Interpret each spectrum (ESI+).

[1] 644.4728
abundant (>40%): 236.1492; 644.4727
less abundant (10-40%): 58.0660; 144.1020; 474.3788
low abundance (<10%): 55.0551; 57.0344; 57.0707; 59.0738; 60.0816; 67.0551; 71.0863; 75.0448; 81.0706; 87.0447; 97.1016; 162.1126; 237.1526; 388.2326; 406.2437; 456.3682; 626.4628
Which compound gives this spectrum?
Low-mass fragments fit 162.1126 C7H16NO3+, 144.1020 C7H14NO2+. CE 27.5.

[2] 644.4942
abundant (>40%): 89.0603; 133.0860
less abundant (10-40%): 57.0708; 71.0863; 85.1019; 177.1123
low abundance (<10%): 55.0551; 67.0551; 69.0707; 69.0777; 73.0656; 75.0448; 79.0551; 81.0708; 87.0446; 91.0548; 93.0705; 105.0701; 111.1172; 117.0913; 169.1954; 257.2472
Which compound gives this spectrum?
[M+NH4]+ of C32H66O11; a weak lead is CCCCCCCCCCCCOCCOCCOCCOCCOCCOCCOCCOCCOCCOCCO or something close to it. Likely class: Organooxygen compounds. Estimated probability 0.52. CE 27.5.
Assigned peaks: 177.1123 C8H17O4+; 169.1954 C12H25+; 133.0860 C6H13O3+; 117.0913 C6H13O2+; 105.0701 C8H9+; 93.0705 C7H9+; 89.0603 C4H9O2+; 87.0446 C4H7O2+; 85.1019 C6H13+; 81.0708 C6H9+; 79.0551 C6H7+; 75.0448 C3H7O2+; 73.0656 C4H9O+; 71.0863 C5H11+; 69.0707 C5H9+; 67.0551 C5H7+; 57.0708 C4H9+; 55.0551 C4H7+
Structure candidates for C32H66O11 [M+NH4]+, most likely first: CCCCCCCCCCCCOCCOCCOCCOCCOCCOCCOCCOCCOCCOCCO: 52%; other: 48%

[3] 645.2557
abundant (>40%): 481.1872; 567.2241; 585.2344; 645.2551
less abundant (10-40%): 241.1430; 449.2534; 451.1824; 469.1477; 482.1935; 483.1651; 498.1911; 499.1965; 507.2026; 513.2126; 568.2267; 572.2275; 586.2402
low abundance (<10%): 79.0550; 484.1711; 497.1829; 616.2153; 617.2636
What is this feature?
Precursor loses CO to 617.2636, C2H4O2 to 585.2344. Low-mass fragments fit 79.0550 C6H7+. CE 27.5.

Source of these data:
Species named by the depositors: Lygodium japonicum
Acquired on: Q Exactive
Project: Reference metabolome of Lygodium japonicum, several tissues, redundant spectra removed
